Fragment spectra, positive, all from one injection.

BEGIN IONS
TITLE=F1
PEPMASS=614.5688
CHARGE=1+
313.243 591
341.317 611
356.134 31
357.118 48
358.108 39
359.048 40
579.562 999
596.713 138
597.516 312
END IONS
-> Ion formula probably C37H76NO5+. This scan alone may not settle the call. RT 61.3 min.

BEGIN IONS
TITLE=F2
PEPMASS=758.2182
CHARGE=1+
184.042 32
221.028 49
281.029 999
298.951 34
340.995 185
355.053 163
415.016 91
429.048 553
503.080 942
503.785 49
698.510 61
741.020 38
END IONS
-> Reads as siloxane background ion. This scan alone may not settle the call. Estimated probability 0.93. RT 61.4 min.

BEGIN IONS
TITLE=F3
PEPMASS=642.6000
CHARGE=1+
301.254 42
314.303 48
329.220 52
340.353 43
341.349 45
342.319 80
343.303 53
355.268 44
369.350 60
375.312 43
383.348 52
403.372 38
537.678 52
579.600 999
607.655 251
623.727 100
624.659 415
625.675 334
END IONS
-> Ion formula probably C39H80NO5+. RT 61.5 min.

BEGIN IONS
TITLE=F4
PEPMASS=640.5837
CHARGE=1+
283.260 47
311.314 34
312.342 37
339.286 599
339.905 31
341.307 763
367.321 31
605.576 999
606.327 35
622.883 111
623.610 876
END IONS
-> Ion formula probably C39H78NO5+. This scan alone may not settle the call. RT 61.6 min.

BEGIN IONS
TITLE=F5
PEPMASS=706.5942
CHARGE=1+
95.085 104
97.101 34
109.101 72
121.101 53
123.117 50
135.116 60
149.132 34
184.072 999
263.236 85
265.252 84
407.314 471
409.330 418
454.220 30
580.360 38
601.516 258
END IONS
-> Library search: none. No confident formula. By mass alone: 135.116 C10H15+, 121.101 C9H13+, 109.101 C8H13+, 95.085 C7H11+. RT 61.7 min.

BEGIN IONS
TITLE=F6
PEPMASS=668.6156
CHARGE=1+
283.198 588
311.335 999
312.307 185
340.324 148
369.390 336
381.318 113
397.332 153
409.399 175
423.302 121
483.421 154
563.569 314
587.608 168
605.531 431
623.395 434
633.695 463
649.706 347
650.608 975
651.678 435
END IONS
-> Ion formula C41H82NO5+; adduct and structure open. Much of the strong signal is not assigned to this ion. RT 61.7 min.

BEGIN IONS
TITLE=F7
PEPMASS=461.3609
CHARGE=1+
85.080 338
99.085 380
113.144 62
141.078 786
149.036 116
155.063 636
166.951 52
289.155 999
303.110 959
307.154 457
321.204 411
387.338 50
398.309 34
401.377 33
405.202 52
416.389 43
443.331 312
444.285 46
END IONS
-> Ion formula C29H49O4+; adduct and structure open. This scan alone may not settle the call. Much of the strong signal is not assigned to this ion. RT 61.8 min.

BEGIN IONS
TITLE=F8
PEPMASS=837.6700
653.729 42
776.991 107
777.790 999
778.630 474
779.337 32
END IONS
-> Ion formula probably C47H93N2NaO6P+. What was isolated is the M+2 isotope of that ion. RT 61.8 min.

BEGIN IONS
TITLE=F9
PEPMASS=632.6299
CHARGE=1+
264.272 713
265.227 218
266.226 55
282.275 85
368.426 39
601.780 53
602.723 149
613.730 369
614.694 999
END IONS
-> Ion formula probably C42H82NO2+. Much of the strong signal is not assigned to this ion. RT 61.9 min.

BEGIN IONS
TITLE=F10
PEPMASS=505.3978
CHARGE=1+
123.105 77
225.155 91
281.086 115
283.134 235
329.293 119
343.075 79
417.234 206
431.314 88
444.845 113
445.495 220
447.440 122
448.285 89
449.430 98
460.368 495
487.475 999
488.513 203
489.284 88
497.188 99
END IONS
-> Ion formula probably C30H53N2O4+. This scan alone may not settle the call. RT 62.0 min.

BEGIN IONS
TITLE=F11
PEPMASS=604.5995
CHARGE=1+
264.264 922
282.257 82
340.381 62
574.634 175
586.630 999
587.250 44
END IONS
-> Ion formula C40H78NO2+; adduct and structure open. This scan alone may not settle the call. Much of the strong signal is not assigned to this ion. RT 62.0 min.

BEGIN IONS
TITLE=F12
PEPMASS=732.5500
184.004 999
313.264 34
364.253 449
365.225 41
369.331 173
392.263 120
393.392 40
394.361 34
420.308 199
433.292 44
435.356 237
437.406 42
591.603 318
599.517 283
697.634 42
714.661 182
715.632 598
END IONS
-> Ion formula probably C40H79NO8P+. RT 62.0 min.

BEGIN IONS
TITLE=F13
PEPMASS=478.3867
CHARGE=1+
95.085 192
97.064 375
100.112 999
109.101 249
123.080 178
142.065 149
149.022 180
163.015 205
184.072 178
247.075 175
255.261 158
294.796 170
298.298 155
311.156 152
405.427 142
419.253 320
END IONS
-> Ion formula probably C29H52NO4+. Estimated probability 0.76. RT 62.1 min.
Assigned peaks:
  m/z 95.085 C7H11+
  m/z 97.064 C6H9O+
  m/z 100.112 C6H14N+
  m/z 109.101 C8H13+
  m/z 123.080 C8H11O+
  m/z 142.065 C10H8N+
  m/z 184.072 C9H12O4+•

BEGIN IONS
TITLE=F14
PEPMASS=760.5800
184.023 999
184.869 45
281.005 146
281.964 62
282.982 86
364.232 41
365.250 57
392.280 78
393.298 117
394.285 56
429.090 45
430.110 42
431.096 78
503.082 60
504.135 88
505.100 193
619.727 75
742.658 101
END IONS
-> Ion formula probably C42H83NO8P+. This scan alone may not settle the call. Estimated probability 0.78. RT 62.1 min.
Assigned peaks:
  m/z 184.023 C7H6NO5+
  m/z 393.298 C24H41O4+

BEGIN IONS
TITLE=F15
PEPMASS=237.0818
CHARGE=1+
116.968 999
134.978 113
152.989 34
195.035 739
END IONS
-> Probably not a sample metabolite as such: calcium adduct ion, CaC8H21O3S+. Estimated probability 0.93. RT 62.1 min.

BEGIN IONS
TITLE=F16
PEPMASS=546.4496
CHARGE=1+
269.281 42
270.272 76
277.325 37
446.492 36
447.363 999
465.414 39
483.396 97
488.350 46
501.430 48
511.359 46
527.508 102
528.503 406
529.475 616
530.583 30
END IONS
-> Ion formula probably C34H60NO4+. RT 62.4 min.

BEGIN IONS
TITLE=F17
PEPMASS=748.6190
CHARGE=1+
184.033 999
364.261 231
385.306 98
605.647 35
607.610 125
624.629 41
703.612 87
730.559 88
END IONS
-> Ion formula probably C42H87NO7P+. This scan alone may not settle the call. RT 62.5 min.

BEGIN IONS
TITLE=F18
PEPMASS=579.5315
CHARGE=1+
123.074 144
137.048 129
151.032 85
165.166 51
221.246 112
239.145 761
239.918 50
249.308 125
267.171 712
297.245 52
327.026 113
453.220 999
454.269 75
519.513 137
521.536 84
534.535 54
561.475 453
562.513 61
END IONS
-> Ion formula C37H71O4+; adduct and structure open. This scan alone may not settle the call. RT 62.5 min.

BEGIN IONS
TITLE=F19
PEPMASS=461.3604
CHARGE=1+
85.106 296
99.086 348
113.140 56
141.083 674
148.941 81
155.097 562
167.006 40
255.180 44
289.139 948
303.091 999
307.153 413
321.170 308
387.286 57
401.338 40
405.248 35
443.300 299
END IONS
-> Ion formula C29H49O4+; adduct and structure open. This scan alone may not settle the call. Much of the strong signal is not assigned to this ion. RT 62.9 min.

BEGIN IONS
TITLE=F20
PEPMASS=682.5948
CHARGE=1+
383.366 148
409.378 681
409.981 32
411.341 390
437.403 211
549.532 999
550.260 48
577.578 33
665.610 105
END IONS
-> Ion formula C41H80NO6+; adduct and structure open. This scan alone may not settle the call. RT 63.0 min.

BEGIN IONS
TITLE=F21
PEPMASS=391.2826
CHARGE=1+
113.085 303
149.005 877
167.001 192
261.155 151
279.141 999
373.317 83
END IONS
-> Ion formula probably C24H39O4+. This scan alone may not settle the call. Much of the strong signal is not assigned to this ion. RT 63.1 min.

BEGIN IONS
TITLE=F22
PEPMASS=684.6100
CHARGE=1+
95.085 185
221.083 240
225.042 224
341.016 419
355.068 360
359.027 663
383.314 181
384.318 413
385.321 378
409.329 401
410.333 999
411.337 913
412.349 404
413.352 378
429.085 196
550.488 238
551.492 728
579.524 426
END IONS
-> Ion formula C41H82NO6+; adduct and structure open. RT 63.2 min.

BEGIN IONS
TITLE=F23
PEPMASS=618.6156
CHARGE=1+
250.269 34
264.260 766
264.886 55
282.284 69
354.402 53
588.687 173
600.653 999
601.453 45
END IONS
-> Ion formula C41H80NO2+; adduct and structure open. This scan alone may not settle the call. Much of the strong signal is not assigned to this ion. RT 63.3 min.

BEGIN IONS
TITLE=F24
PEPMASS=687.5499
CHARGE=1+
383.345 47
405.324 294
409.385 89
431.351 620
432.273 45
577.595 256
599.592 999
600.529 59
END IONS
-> Ion formula C41H76NaO6+; adduct and structure open. This scan alone may not settle the call. RT 63.3 min.

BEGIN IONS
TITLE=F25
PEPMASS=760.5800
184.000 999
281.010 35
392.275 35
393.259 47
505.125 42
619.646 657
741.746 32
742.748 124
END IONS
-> Likely the lipid PC 34:1 (C42H82NO8P, [M+H]+). Estimated probability 0.74. RT 63.4 min.
Assigned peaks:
  m/z 184.000 C3H7NO6P+

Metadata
Organism or sample type: Mus musculus
Instrument: LTQ Orbitrap Velos
Study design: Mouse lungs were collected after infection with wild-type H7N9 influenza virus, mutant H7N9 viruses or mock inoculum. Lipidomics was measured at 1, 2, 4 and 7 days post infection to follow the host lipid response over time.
Material: lung
Method: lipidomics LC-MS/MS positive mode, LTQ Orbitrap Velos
Time: 4 days
Treatment: mock infection (PBS)
Project: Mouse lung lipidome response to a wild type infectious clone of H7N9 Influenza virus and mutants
